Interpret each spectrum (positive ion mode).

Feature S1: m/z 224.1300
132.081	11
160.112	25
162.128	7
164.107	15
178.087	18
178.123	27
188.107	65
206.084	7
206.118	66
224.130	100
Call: Low-mass fragments fit 164.107 C10H14NO+, 162.128 C11H16N+, 160.112 C11H14N+, 132.081 C9H10N+. RT = 0.6 min

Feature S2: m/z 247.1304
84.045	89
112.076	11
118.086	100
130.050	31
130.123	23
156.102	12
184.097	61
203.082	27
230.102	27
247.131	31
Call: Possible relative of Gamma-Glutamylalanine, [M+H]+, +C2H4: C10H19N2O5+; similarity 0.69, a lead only. Precursor loses C5H7NO3 to 118.086. Low-mass fragments fit 156.102 C8H14NO2+, 130.123 C7H16NO+, 130.050 C5H8NO3+, 118.086 C5H12NO2+, 112.076 C6H10NO+, 84.045 C4H6NO+. Commonly read as 84.045 (glutamate or glutamine fragment), though other structures fit. RT = 0.5 min

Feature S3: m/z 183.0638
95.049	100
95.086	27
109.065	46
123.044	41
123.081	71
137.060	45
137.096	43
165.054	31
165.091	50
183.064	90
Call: Precursor loses H2O to 165.054. Low-mass fragments fit 123.044 C7H7O2+, 109.065 C7H9O+, 95.086 C7H11+, 95.049 C6H7O+. RT = 0.5 min

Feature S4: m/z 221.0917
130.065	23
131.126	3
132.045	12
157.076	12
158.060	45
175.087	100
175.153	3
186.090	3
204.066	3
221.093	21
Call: Tentatively Oxindolylalanine, NC(CC1C(=O)Nc2ccccc21)C(=O)O (C11H12N2O3, [M+H]+). Class: Indoles and derivatives. RT = 0.5 min.
Peak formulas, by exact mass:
- 130.065 = C9H8N+
- 132.045 = C8H6NO+
- 157.076 = C10H9N2+
- 158.060 = C10H8NO+
- 175.087 = C10H11N2O+
- 221.093 = C11H13N2O3+ (precursor)
Ranked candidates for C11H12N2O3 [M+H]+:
- Oxindolylalanine, NC(CC1C(=O)Nc2ccccc21)C(=O)O 64%
- O=C(O)C1CC2c3ccccc3NOC2N1 4%
- 2-(3-amino-2-oxo-3,4-dihydro-1H-quinolin-4-yl)acetic acid, NC1C(=O)Nc2ccccc2C1CC(=O)O 4%
- O=C(O)C1CC2(O)c3ccccc3NC2N1 3%
- something else 25%

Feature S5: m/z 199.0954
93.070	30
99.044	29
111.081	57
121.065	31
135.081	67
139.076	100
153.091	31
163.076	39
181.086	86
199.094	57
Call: Precursor loses H2O to 181.086. Low-mass fragments fit 153.091 C9H13O2+, 135.081 C9H11O+, 121.065 C8H9O+, 111.081 C7H11O+, 99.044 C5H7O2+, 93.070 C7H9+. RT = 0.6 min

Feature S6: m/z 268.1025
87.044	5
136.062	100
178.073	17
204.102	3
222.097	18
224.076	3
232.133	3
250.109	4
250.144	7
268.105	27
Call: Best ion formula, uncertain: C10H14N5O4+. RT = 0.5 min.
Peak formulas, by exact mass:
- 87.044 = C4H7O2+
- 136.062 = C5H6N5+
- 178.073 = C7H8N5O+
- 268.105 = C10H14N5O4+ (precursor)

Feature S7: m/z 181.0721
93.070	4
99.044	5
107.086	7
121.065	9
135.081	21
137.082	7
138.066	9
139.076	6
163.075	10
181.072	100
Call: Likely formula C7H8N4O2 ([M+H]+, ion C7H9N4O2+). RT = 0.6 min

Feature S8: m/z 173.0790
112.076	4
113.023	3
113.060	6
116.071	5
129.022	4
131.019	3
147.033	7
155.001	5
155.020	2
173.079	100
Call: Low-mass fragments fit 116.071 C5H10NO2+, 113.060 C6H9O2+, 113.023 C5H5O3+. RT = 0.4 min

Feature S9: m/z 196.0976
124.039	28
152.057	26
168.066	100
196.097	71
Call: Likely formula C10H14NO3 ([M]+, ion C10H14NO3+). RT = 0.3 min.
Peak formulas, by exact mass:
- 124.039 = C6H6NO2+
- 168.066 = C8H10NO3+
- 196.097 = C10H14NO3+ (precursor)
Ranked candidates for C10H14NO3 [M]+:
- CCOC(=O)c1ccc[n+](CCO)c1 (in silico) 17%
- CCOC(=O)c1cc[n+](CCO)cc1 (in silico) 4%
- something else 79%

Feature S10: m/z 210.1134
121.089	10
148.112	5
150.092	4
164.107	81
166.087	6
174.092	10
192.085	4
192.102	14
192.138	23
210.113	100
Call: [M+H]+ of C11H15NO3; a weak lead is 2-(2-hydroxyethylamino)-3-phenylpropanoic acid, O=C(O)C(Cc1ccccc1)NCCO or something close to it. Class: Carboxylic acids and derivatives. RT = 0.4 min.
Peak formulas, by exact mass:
- 121.089 = C8H11N+•
- 148.112 = C10H14N+
- 150.092 = C9H12NO+
- 164.107 = C10H14NO+
- 166.087 = C9H12NO2+
- 174.092 = C11H12NO+
- 192.102 = C11H14NO2+
- 210.113 = C11H16NO3+ (precursor)
Ranked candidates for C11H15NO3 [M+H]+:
- 2-(2-hydroxyethylamino)-3-phenylpropanoic acid, O=C(O)C(Cc1ccccc1)NCCO 36%
- something else 64%

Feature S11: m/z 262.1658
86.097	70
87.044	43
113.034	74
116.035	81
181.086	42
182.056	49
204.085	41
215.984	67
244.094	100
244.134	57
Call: Best ion formula, uncertain: C12H24NO5+. RT = 0.6 min.
Peak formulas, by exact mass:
- 86.097 = C5H12N+
- 87.044 = C4H7O2+
- 116.035 = C4H6NO3+
- 181.086 = C10H13O3+

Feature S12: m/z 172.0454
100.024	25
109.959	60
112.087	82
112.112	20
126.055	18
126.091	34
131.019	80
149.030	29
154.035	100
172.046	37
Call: Precursor loses H2O to 154.035. RT = 0.4 min

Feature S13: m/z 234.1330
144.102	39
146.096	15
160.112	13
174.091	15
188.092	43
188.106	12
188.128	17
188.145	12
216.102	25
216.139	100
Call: Ion formula C10H20NO5+; adduct and structure open. A better scan would help confirm this. RT = 0.6 min

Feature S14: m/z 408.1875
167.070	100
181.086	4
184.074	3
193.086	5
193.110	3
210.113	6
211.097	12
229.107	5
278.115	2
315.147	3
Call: [M+NH4]+ of C17H26O10; a weak lead is COc1cc(CC(O)CO)cc(OC)c1OC1OC(CO)C(O)C(O)C1O or something close to it. RT = 0.6 min.
Peak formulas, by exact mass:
- 167.070 = C9H11O3+
- 181.086 = C10H13O3+
- 193.086 = C11H13O3+
- 210.113 = C11H16NO3+
- 211.097 = C11H15O4+
- 229.107 = C11H17O5+
Ranked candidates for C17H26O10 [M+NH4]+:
- COc1cc(CC(O)CO)cc(OC)c1OC1OC(CO)C(O)C(O)C1O 51%
- Todatriol glucoside, COc1cc(CC(O)COC2OC(CO)C(O)C(O)C2O)cc(O)c1OC 10%
- COc1cc(CC(O)COC2OC(CO)C(O)C(O)C2O)cc(OC)c1O 6%
- something else 33%

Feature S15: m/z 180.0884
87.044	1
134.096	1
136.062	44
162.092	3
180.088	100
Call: Best ion formula, uncertain: C7H10N5O+. RT = 0.3 min.
Peak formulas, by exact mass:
- 136.062 = C5H6N5+
- 180.088 = C7H10N5O+ (precursor)
Ranked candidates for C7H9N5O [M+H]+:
- 2-(6-aminopurin-9-yl)ethanol, Nc1ncnc2c1ncn2CCO 29%
- 2-(6-imino-7H-purin-1-yl)ethanol, N=c1c2[nH]cnc2ncn1CCO 11%
- something else 60%

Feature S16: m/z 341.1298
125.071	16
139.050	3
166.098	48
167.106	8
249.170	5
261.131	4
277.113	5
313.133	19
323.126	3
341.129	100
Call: Precursor loses CH2O2 + H2O to 277.113. Low-mass fragments fit 166.098 C8H12N3O+, 139.050 C6H7N2O2+, 125.071 C6H9N2O+. RT = 0.5 min

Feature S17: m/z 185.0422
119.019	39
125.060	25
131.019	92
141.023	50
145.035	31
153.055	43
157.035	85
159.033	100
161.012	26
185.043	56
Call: Ion formula C6H10NaO5+; adduct and structure open. This ion alone may not settle the call. Some main peaks are unassigned, so the spectrum may be mixed. RT = 0.4 min

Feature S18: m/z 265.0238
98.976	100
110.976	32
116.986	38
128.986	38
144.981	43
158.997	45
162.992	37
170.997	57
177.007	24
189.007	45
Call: Probably not a sample metabolite as such: calcium adduct ion, CaC7H13O8+. RT = 0.3 min

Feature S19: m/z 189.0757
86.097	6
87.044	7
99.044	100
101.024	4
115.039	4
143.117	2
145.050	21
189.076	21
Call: Best ion formula, uncertain: C8H13O5+. RT = 0.5 min.
Peak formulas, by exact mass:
- 87.044 = C4H7O2+
- 99.044 = C5H7O2+
- 101.024 = C4H5O3+
- 115.039 = C5H7O3+
- 145.050 = C6H9O4+
- 189.076 = C8H13O5+ (precursor)
Ranked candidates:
- 1,4,7-trioxacycloundecane-8,11-dione, O=C1CCC(=O)OCCOCCO1 as [M+H]+ 30%
- bis(2-hydroxyethyl) butanedioate, O=C(CCC(=O)OCCO)OCCO as [M+H-H2O]+ 9%
- something else 61%

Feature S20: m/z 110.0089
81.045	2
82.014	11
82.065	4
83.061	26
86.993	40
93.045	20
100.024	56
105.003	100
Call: Probably not a sample metabolite as such: magnesium adduct ion, MgC3H4NO2+. RT = 0.4 min

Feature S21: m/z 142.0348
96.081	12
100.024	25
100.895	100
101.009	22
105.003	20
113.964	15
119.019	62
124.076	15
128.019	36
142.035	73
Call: Probably not a sample metabolite as such: magnesium adduct ion, MgC4H8NO3+. RT = 0.4 min

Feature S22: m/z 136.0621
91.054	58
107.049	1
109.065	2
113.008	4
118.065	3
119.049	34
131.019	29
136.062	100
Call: Ion formula C5H6N5+; adduct and structure open. RT = 0.4 min

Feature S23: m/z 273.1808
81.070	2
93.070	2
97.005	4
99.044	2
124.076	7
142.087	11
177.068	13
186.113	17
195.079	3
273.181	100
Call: Best ion formula, uncertain: C13H25N2O4+. A better scan would help confirm this. RT = 0.6 min.
Peak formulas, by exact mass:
- 81.070 = C6H9+
- 93.070 = C7H9+
- 99.044 = C5H7O2+
- 124.076 = C7H10NO+
- 142.087 = C7H12NO2+
- 186.113 = C9H16NO3+
- 273.181 = C13H25N2O4+ (precursor)

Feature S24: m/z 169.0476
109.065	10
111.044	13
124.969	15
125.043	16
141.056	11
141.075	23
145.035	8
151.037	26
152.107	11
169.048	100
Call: Likely formula C6H10O4 ([M+Na]+, ion C6H10NaO4+). RT = 0.4 min

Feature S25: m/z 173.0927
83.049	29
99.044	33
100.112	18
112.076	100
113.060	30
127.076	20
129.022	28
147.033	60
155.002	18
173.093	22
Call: Best ion formula, uncertain: C7H13N2O3+. The call may need more than this one scan. RT = 0.5 min.
Peak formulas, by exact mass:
- 83.049 = C5H7O+
- 99.044 = C5H7O2+
- 112.076 = C6H10NO+
- 113.060 = C6H9O2+
- 173.093 = C7H13N2O3+ (precursor)

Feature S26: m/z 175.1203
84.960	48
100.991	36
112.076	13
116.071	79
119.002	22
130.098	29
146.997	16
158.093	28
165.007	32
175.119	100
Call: Precursor loses NH3 to 158.093, CH3NO to 130.098. Low-mass fragments fit 158.093 C6H12N3O2+, 130.098 C5H12N3O+, 116.071 C5H10NO2+. RT = 0.4 min

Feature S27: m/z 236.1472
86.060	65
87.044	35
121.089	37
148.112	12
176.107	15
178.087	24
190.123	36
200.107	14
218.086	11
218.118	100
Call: Low-mass fragments fit 148.112 C10H14N+. RT = 0.5 min

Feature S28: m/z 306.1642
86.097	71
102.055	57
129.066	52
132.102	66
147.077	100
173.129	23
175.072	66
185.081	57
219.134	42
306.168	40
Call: Likely formula C12H23N3O6 ([M+H]+, ion C12H24N3O6+). RT = 0.6 min.
Peak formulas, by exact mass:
- 86.097 = C5H12N+
- 102.055 = C4H8NO2+
- 129.066 = C5H9N2O2+
- 132.102 = C6H14NO2+
- 147.077 = C5H11N2O3+
- 173.129 = C8H17N2O2+
- 175.072 = C6H11N2O4+
- 185.081 = C9H13O4+
- 219.134 = C9H19N2O4+
- 306.168 = C12H24N3O6+ (precursor)

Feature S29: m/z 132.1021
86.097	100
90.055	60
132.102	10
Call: [M+H]+ of C6H13NO2; a weak lead is Leucine, CC(C)CC(N)C(=O)O or something close to it. Class: Carboxylic acids and derivatives. RT = 0.3 min.
Peak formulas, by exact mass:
- 86.097 = C5H12N+
- 90.055 = C3H8NO2+
- 132.102 = C6H14NO2+ (precursor)
Ranked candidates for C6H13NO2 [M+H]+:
- Leucine, CC(C)CC(N)C(=O)O 55%
- Isoleucine, CCC(C)C(N)C(=O)O 6%
- something else 39%

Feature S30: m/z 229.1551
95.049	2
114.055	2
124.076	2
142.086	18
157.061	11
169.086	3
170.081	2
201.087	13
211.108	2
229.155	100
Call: Best ion formula, uncertain: C11H21N2O3+. RT = 0.5 min.
Peak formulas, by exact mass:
- 95.049 = C6H7O+
- 114.055 = C5H8NO2+
- 124.076 = C7H10NO+
- 142.086 = C7H12NO2+
- 157.061 = C6H9N2O3+
- 169.086 = C9H13O3+
- 170.081 = C8H12NO3+
- 229.155 = C11H21N2O3+ (precursor)

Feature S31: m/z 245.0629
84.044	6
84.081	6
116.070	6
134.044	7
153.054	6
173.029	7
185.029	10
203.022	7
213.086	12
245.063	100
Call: Low-mass fragments fit 84.044 C4H6NO+. Commonly read as 84.044 (glutamate or glutamine fragment), though other structures fit. RT = 0.4 min

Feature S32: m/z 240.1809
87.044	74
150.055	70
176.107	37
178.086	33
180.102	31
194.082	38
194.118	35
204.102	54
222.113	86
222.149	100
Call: Ion formula C10H26NO5+; adduct and structure open. A better scan would help confirm this. RT = 0.6 min

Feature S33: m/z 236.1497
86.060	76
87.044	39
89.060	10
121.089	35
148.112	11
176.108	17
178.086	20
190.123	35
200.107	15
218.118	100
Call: Ion formula C10H22NO5+; adduct and structure open. A better scan would help confirm this. RT = 0.5 min

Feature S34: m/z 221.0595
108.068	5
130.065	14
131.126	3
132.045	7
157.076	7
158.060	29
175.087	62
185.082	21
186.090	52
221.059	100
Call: Best ion formula, uncertain: C10H10ClN4+. A better scan would help confirm this. RT = 0.6 min

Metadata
Species named by the depositors: Homo sapiens
Mass spectrometer: Q Exactive
Setting: house
Extract: ethanol
Material: surface swab
Project: Homechem LCMS data
Keywords: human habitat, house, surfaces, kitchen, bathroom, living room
